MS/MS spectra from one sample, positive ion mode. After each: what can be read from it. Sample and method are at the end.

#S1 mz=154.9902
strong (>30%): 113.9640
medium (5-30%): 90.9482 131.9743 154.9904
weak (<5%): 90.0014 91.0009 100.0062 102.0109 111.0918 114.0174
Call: Likely inorganic or metal-containing ion. Confidence 0.80. Elutes at 7.5 min.

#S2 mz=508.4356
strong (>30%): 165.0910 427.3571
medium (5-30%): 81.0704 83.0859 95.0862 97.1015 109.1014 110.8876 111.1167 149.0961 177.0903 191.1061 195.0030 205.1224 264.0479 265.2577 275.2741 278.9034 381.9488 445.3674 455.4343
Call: Ion C31H58NO4+, likely [M+NH4]+ of C31H54O4; structure open. Likely class: Prenol lipids. Confidence 0.84. Elutes at 7.8 min.
Annotated peaks: 81.0704: C6H9+; 83.0859: C6H11+; 95.0862: C7H11+; 97.1015: C7H13+; 109.1014: C8H13+; 111.1167: C8H15+; 149.0961: C10H13O+; 165.0910: C10H13O2+; 177.0903: C11H13O2+; 191.1061: C12H15O2+; 205.1224: C13H17O2+; 275.2741: C20H35+; 427.3571: C29H47O2+ (C2H11NO2 lost); 445.3674: C29H49O3+ (C2H9NO lost)

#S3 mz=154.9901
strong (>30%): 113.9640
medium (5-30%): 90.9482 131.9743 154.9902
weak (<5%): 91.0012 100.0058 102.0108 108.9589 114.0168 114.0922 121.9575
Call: Likely inorganic or metal-containing ion. Confidence 0.80. Elutes at 7.3 min.

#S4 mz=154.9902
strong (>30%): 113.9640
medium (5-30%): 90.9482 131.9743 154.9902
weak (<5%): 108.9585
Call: Likely inorganic or metal-containing ion. Confidence 0.80. Elutes at 6.6 min.

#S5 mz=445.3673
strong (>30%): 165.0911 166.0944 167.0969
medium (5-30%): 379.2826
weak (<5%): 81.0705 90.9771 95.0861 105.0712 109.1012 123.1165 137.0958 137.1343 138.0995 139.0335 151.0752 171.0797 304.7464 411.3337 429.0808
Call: Ion C29H49O3+, likely [M+H]+ of C29H48O3; structure open. Much of the strong signal is not assigned to this ion. Elutes at 7.4 min.

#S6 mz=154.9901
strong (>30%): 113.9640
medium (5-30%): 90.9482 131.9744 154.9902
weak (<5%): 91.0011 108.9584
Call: Likely inorganic or metal-containing ion. Confidence 0.80. Elutes at 7.2 min.

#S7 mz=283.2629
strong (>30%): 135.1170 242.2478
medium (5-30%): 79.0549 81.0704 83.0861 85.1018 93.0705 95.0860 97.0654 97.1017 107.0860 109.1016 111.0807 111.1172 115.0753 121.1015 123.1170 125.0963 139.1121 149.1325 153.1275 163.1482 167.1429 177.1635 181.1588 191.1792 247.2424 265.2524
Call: Composition C18H35O2+; not identified further. Confidence 1.00. Elutes at 6.8 min.
Annotated peaks: 79.0549: C6H7+; 81.0704: C6H9+; 83.0861: C6H11+; 85.1018: C6H13+ (C12H22O2 lost); 93.0705: C7H9+ (C11H26O2 lost); 95.0860: C7H11+ (C11H24O2 lost); 97.0654: C6H9O+ (C12H26O lost); 97.1017: C7H13+ (C11H22O2 lost); 107.0860: C8H11+ (C10H24O2 lost); 109.1016: C8H13+ (C10H22O2 lost); 111.0807: C7H11O+ (C11H24O lost); 111.1172: C8H15+ (C10H20O2 lost); 115.0753: C6H11O2+ (C12H24 lost); 121.1015: C9H13+ (C9H22O2 lost); 123.1170: C9H15+ (C9H20O2 lost); 125.0963: C8H13O+ (C10H22O lost); 135.1170: C10H15+ (C8H20O2 lost); 139.1121: C9H15O+ (C9H20O lost); 149.1325: C11H17+ (C7H18O2 lost); 153.1275: C10H17O+ (C8H18O lost); 167.1429: C11H19O+ (C7H16O lost); 181.1588: C12H21O+ (C6H14O lost); 247.2424: C18H31+ (2 H2O lost); 265.2524: C18H33O+ (H2O lost)

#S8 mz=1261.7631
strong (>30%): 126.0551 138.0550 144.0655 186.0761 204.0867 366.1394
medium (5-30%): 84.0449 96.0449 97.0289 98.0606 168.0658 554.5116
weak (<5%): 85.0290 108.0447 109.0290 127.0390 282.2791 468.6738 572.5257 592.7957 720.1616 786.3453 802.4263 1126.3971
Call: Low-mass fragments fit 168.0658 C8H10NO3+, 144.0655 C6H10NO3+, 138.0550 C7H8NO2+, 126.0551 C6H8NO2+, 98.0606 C5H8NO+, 97.0289 C5H5O2+, 96.0449 C5H6NO+, 84.0449 C4H6NO+. Elutes at 7.5 min.

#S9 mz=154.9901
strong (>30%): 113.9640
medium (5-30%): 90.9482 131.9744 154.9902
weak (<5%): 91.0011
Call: Likely inorganic or metal-containing ion. Confidence 0.65. Elutes at 6.8 min.

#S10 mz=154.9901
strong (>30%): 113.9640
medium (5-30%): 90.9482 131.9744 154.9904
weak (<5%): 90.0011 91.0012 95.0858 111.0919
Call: Probably not a sample metabolite as such: iron adduct ion, FeC4H7N2O+. Confidence 0.86. Elutes at 7.6 min.

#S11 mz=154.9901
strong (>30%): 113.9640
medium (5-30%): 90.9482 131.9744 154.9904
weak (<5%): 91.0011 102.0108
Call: Likely inorganic or metal-containing ion. Confidence 0.80. Elutes at 7.1 min.

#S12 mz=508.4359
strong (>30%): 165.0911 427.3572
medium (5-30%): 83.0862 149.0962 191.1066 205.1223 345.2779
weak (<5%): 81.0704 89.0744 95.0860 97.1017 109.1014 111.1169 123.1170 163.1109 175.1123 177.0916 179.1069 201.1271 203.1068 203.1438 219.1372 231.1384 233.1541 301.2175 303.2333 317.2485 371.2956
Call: Ion C31H58NO4+, likely [M+NH4]+ of C31H54O4; structure open. Likely class: Prenol lipids. Confidence 0.85. Elutes at 7.6 min.
Annotated peaks: 81.0704: C6H9+; 83.0862: C6H11+; 149.0962: C10H13O+; 165.0911: C10H13O2+; 191.1066: C12H15O2+; 203.1068: C13H15O2+; 205.1223: C13H17O2+; 427.3572: C29H47O2+ (C2H11NO2 lost)

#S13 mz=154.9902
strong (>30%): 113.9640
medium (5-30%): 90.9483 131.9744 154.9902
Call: Probably not a sample metabolite as such: iron adduct ion, FeC4H7N2O+. This scan alone may not settle the call. Confidence 0.90. Elutes at 6.9 min.

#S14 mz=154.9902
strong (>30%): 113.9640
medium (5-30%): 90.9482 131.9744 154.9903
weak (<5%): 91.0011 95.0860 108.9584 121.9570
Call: Likely inorganic or metal-containing ion. Confidence 0.80. Elutes at 7.0 min.

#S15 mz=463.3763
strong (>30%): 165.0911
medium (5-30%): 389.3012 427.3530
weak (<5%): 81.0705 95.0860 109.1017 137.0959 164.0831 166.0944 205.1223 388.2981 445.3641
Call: Ion C29H51O4+, likely [M+H]+ of C29H50O4; structure open. Likely class: Prenol lipids. Confidence 0.80. Elutes at 7.4 min.
Ranked candidates for C29H50O4 [M+H]+: Cc1c(C)c2c(c(C)c1O)CCC(C)(CCCC(C)CCCC(C)(O)CCCC(C)(C)O)O2, p=0.48; Cc1c(C)c2c(c(C)c1O)CCC(C)(CCCC(C)CC(O)CC(C)CCCC(C)(C)O)O2, p=0.04; other, p=0.48
Annotated peaks: 165.0911: C10H13O2+

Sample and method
Species: Mus musculus
Mass spectrometer: Q Exactive
Preparation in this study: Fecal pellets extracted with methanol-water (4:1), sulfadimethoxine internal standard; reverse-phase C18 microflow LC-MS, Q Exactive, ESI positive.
Treatment: normal diet (control)
Material: feces
Method: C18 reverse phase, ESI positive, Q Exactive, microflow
Diet phase: returned to normal diet
Extract: methanol-water (4:1)
Health: healthy
Time: day 96
Project: 09182020 Mouse diet study microflow
